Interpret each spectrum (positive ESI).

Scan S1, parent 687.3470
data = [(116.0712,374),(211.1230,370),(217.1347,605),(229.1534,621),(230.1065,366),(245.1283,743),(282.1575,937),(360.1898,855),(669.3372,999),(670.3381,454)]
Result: Mass differences fit H2O to 669.3372. Low-mass fragments fit 116.0712 C5H10NO2+. Formula candidates: C36H51N2O11+ 0.12. Retention 4.9 min.

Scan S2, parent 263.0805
data = [(190.0641,129,"C14H8N+ loss of C2H3NO2"),(216.0665,55),(217.0760,293,"C15H9N2+ loss of CH2O2"),(218.0790,56),(245.0703,999,"C16H9N2O+ loss of H2O"),(246.0736,210),(263.0806,487,"C16H11N2O2+ precursor")]
Result: Likely formula C16H10N2O2 ([M+H]+, ion C16H11N2O2+). Retention 4.3 min.
Possible structures for C16H10N2O2 [M+H]+ (probability): 5,12-dihydroquinolino[4,3-b]quinoline-6,7-dione, O=c1[nH]c2ccccc2c2[nH]c3ccccc3c(=O)c12, p=0.10 | 5,8-dihydroquinolino[3,4-c]quinoline-6,7-dione, O=c1[nH]c2ccccc2c2c1c(=O)[nH]c1ccccc12, p=0.08 | 6H-indolo[2,3-b]quinoline-4-carboxylic acid, O=C(O)c1cccc2cc3c(nc12)[nH]c1ccccc13, p=0.05 | not listed, p=0.77

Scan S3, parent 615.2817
data = [(129.1034,263,"C6H13N2O+"),(229.1538,611,"C11H21N2O3+"),(240.0952,340),(240.1340,267,"C11H18N3O3+"),(241.0794,248),(247.1106,999),(258.1076,319),(368.1537,291),(369.1679,267),(615.2787,406,"C26H43N6O9S+ precursor")]
Result: Likely formula C26H42N6O9S ([M+H]+, ion C26H43N6O9S+). Retention 2.2 min.
Possible structures for C26H42N6O9S [M+H]+ (probability): CSCCC(NC(=O)C1CCCN1C(=O)C(CCC(=O)O)NC(=O)C(CCCCN)NC(=O)C1CCC(=O)N1)C(=O)O (in silico), p=0.17 | not listed, p=0.83

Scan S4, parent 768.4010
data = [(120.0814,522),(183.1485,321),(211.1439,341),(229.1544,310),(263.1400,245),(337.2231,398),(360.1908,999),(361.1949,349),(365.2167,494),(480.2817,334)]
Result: No annotation. Retention 4.1 min.

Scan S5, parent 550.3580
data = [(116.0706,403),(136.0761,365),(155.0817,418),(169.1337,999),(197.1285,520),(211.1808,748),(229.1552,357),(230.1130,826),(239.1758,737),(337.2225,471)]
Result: Low-mass fragments fit 116.0706 C5H10NO2+. Retention 3.9 min.

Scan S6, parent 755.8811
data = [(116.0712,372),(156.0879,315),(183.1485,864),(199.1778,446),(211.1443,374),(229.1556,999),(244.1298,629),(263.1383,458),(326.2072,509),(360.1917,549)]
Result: Low-mass fragments fit 116.0712 C5H10NO2+. Retention 4.3 min.

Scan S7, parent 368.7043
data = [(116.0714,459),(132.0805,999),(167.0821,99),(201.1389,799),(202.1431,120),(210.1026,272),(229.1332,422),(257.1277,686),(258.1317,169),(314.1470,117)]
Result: Low-mass fragments fit 116.0714 C5H10NO2+. Retention 3.9 min.

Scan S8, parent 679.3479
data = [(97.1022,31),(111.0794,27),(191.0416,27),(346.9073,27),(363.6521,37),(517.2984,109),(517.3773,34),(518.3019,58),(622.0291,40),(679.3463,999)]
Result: Mass differences fit C6H10O5 to 517.2984. Low-mass fragments fit 97.1022 C7H13+. Retention 5.6 min.

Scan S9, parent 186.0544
data = [(89.0388,147,"C7H5+ loss of C4H3NO2"),(103.0553,145,"C8H7+ loss of C3HNO2"),(115.0552,171,"C9H7+ loss of C2HNO2"),(116.0492,999,"C8H6N+ loss of C3H2O2"),(117.0542,182),(140.0503,272,"C10H6N+ loss of CH2O2"),(144.0439,575,"C9H6NO+ loss of C2H2O"),(167.0616,185),(168.0491,190),(186.0551,203,"C11H8NO2+ precursor")]
Result: Likely formula C11H7NO2 ([M+H]+, ion C11H8NO2+). Retention 3.9 min.
Possible structures for C11H7NO2 [M+H]+ (probability): [1,4]dioxino[2,3-h]isoquinoline, C1=COc2c(ccc3ccncc23)O1, p=0.12 | not listed, p=0.88

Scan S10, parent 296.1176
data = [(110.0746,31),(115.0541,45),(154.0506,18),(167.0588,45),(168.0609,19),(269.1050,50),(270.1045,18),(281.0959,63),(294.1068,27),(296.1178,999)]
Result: Likely formula C20H13N3 ([M+H]+, ion C20H14N3+). Retention 4.0 min.

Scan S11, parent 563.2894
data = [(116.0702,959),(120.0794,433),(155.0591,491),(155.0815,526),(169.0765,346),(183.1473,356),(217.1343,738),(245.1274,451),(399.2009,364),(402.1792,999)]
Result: Low-mass fragments fit 116.0702 C5H10NO2+. Retention 4.8 min.

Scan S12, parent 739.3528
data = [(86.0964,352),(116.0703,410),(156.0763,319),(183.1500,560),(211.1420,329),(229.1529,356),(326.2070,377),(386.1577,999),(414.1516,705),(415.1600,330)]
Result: Low-mass fragments fit 116.0703 C5H10NO2+, 86.0964 C5H12N+. Commonly read as 86.0964 (leucine or isoleucine immonium), though other structures fit. Retention 5.3 min.

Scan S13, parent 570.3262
data = [(110.0724,177),(116.0700,251,"C5H10NO2+"),(120.0830,156),(155.1558,172,"C9H19N2+"),(183.1498,470,"C10H19N2O+"),(185.1637,166,"C10H21N2O+"),(211.1435,288,"C11H19N2O2+"),(263.1380,999),(360.1900,716),(361.1936,172)]
Result: Likely formula C30H43N5O6 ([M+H]+, ion C30H44N5O6+). This scan alone may not settle the call. Retention 4.2 min.
Possible structures for C30H43N5O6 [M+H]+ (probability): CC(C)CC(N)C(=O)N1CCCC1C(=O)N1CCCC1C(=O)N1CCCC1C(=O)NC(Cc1ccccc1)C(=O)O, p=0.17 | CCC(C)C(NC(=O)C1CCCN1)C(=O)N1CCCC1C(=O)N1CCCC1C(=O)NC(Cc1ccccc1)C(=O)O (in silico), p=0.03 | not listed, p=0.80

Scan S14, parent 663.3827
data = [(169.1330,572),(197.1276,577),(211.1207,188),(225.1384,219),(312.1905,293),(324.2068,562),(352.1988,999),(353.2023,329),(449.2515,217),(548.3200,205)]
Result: Unknown. Retention 4.7 min.

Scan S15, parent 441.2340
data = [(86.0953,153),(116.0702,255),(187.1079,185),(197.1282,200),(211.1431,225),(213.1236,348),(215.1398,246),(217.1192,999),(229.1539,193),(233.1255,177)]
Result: Low-mass fragments fit 116.0702 C5H10NO2+, 86.0953 C5H12N+. Commonly read as 86.0953 (leucine or isoleucine immonium), though other structures fit. Retention 3.0 min.

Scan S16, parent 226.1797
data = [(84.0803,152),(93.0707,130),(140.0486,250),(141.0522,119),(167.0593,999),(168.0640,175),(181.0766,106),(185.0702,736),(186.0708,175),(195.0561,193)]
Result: Low-mass fragments fit 93.0707 C7H9+, 84.0803 C5H10N+. Commonly read as 84.0803 (lysine or pipecolate immonium), though other structures fit. Retention 4.7 min.

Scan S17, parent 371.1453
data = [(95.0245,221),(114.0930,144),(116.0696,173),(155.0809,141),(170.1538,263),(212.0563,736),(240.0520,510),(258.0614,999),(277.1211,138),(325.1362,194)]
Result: Formula candidates: C16H23N2O8+ 0.61. The first would be C16H22N2O8 as [M+H]+. Assuming C16H23N2O8+: fragment formulas: 325.1362 C15H21N2O6+, 277.1211 C14H17N2O4+, 258.0614 C10H12NO7+, 240.0520 C10H10NO6+, 212.0563 C9H10NO5+, 170.1538 C10H20NO+, 155.0809 C7H11N2O2+, 116.0696 C5H10NO2+, 114.0930 C6H12NO+, 95.0245 C4H3N2O+. Retention 3.7 min.

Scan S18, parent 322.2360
data = [(108.0955,113),(112.0730,109),(211.1711,212,"C13H23O2+ loss of C6H9NO"),(253.1748,139),(277.2151,206,"C18H29O2+ loss of CH3NO"),(293.2092,258,"C18H29O3+ loss of CH3N"),(304.2267,142,"C19H30NO2+ loss of H2O"),(305.2086,999,"C19H29O3+ loss of NH3"),(306.2143,152),(322.2362,252,"C19H32NO3+ precursor")]
Result: Ion formula probably C19H32NO3+. Retention 5.6 min.

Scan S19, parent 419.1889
data = [(110.0716,49,"C5H8N3+"),(129.1022,49,"C6H13N2O+"),(169.0772,72,"C11H9N2+"),(183.1502,49,"C10H19N2O+"),(209.0531,48),(211.1445,999),(212.1466,133),(306.1063,640),(307.1085,84),(419.1890,367,"C18H28N4NaO6+ precursor")]
Result: Likely formula C18H28N4O6 ([M+Na]+, ion C18H28N4NaO6+). Another ion of the same compound would help confirm this. Retention 2.9 min.

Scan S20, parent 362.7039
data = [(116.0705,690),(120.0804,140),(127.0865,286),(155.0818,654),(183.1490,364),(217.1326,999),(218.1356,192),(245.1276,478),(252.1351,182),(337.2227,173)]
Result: Low-mass fragments fit 116.0705 C5H10NO2+. Retention 3.8 min.

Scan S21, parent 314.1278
data = [(154.0644,39),(169.0760,39),(181.0763,156,"C12H9N2+ loss of C8H7NO"),(182.0840,999),(183.0863,174),(195.0555,49,"C12H7N2O+ loss of C8H9N"),(286.1321,33),(314.1275,143,"C20H16N3O+ precursor")]
Result: Tentatively 3-(9H-pyrido[3,4-b]indol-1-ylmethyl)-1,3-dihydroindol-2-one, O=C1Nc2ccccc2C1Cc1nccc2c1[nH]c1ccccc12 (C20H15N3O, [M+H]+). Retention 4.0 min.
Possible structures for C20H15N3O [M+H]+ (probability): 3-(9H-pyrido[3,4-b]indol-1-ylmethyl)-1,3-dihydroindol-2-one, O=C1Nc2ccccc2C1Cc1nccc2c1[nH]c1ccccc12, p=0.64 | not listed, p=0.36

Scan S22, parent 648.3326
data = [(116.0703,281,"C5H10NO2+"),(166.0610,999,"C7H8N3O2+"),(183.1488,691,"C10H19N2O+"),(211.1437,818,"C11H19N2O2+"),(229.1536,274,"C11H21N2O3+"),(251.1488,242),(261.1335,238),(279.1444,768),(326.2051,580),(376.1958,314)]
Result: Ion formula probably C30H46N7O9+. Retention 3.7 min.

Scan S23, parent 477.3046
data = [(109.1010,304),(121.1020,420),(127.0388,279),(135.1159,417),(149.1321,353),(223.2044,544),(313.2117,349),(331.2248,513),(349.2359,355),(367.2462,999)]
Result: Low-mass fragments fit 121.1020 C9H13+. Retention 5.8 min.

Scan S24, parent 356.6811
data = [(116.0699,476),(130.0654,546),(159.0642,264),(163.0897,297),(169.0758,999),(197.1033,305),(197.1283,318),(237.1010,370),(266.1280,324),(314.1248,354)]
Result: Low-mass fragments fit 116.0699 C5H10NO2+. Retention 3.6 min.

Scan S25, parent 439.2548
data = [(86.0973,84,"C5H12N+"),(116.0710,999,"C5H10NO2+"),(129.0653,94,"C5H9N2O2+"),(183.1490,119,"C10H19N2O+"),(197.1285,526,"C10H17N2O2+"),(211.1444,71,"C11H19N2O2+"),(215.1382,102,"C10H19N2O3+"),(225.1243,77,"C11H17N2O3+"),(229.1549,154,"C11H21N2O3+"),(326.2057,62,"C16H28N3O4+ loss of C5H7NO2")]
Result: Likely formula C21H34N4O6 ([M+H]+, ion C21H35N4O6+). Retention 3.4 min.

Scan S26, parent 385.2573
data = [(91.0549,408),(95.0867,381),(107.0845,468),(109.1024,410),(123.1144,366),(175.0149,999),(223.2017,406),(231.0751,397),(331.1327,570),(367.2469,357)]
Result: Mass differences fit H2O to 367.2469, C6H10O5 to 223.2017. Low-mass fragments fit 109.1024 C8H13+, 95.0867 C7H11+. Retention 5.8 min.

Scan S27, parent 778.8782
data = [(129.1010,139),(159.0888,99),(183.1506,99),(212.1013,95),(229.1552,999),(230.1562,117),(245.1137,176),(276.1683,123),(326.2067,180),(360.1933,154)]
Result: Unassigned. Retention 4.2 min.

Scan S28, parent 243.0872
data = [(120.0797,300),(130.0656,281,"C9H8N+ loss of C3H3N3O2"),(140.0527,190),(143.0774,177),(145.0750,297,"C9H9N2+ loss of C3H2N2O2"),(172.0871,999,"C10H10N3+ loss of C2HNO2"),(195.0891,171),(198.0682,665,"C11H8N3O+ loss of CH3NO"),(216.0774,577,"C11H10N3O2+ loss of HCN"),(243.0900,446,"C12H11N4O2+ precursor")]
Result: Likely lumichrome, Cc1cc2nc3[nH]c(=O)[nH]c(=O)c3nc2cc1C (C12H10N4O2, [M+H]+). Retention 3.6 min.
Possible structures for C12H10N4O2 [M+H]+ (probability): lumichrome, Cc1cc2nc3[nH]c(=O)[nH]c(=O)c3nc2cc1C, p=0.77 | Cc1ccc2nc3c(=O)[nH][nH]c(=O)c3nc2c1C, p=0.06 | Cc1cc2nc3[nH]c(=O)c(=O)[nH]c3nc2cc1C, p=0.04 | 6,9-dimethyl-1H-benzo[g]pteridine-2,4-dione, Cc1ccc(C)c2nc3c(=O)[nH]c(=O)[nH]c3nc12, p=0.03 | not listed, p=0.10

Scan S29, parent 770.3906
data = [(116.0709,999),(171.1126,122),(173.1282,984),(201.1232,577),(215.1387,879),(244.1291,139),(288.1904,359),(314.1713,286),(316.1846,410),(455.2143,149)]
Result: Low-mass fragments fit 116.0709 C5H10NO2+. Retention 2.5 min.

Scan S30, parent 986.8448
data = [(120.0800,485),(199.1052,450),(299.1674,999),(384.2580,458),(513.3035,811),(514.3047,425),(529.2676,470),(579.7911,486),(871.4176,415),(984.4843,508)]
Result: Unassigned. Retention 4.6 min.

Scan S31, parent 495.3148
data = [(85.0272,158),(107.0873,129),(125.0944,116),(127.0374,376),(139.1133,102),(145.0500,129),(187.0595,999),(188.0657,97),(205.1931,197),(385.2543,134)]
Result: Low-mass fragments fit 139.1133 C9H15O+, 107.0873 C8H11+. Retention 5.6 min.

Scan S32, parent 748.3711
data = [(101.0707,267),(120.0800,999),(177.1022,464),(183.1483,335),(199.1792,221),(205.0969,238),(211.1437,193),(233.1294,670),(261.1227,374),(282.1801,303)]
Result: Ion formula probably C39H51N6O9+. What was isolated is the M+1 isotope of that ion. Retention 4.3 min.

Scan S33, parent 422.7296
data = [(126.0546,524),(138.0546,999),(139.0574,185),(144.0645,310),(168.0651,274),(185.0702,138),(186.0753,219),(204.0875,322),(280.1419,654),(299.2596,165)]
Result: Unknown. Retention 5.8 min.

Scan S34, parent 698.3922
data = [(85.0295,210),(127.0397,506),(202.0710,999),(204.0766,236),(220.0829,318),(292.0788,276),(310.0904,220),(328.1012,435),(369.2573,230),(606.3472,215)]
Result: Low-mass fragments fit 85.0295 C4H5O2+. Formula candidates: C39H56NO10+ 0.10. Retention 5.7 min.

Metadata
Source given for the study: environmental samples
Mass spectrometer: maXis
Preparation in this study: C18 reversed-phase UHPLC on a Bruker maXis Impact, positive polarity LC-MS/MS.
Study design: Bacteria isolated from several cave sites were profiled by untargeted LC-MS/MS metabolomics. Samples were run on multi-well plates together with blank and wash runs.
Setting: cave
Material: bacterial isolate
Project: Cave Bacteria Metabolic Profiling
Tags: Cave Bacteria
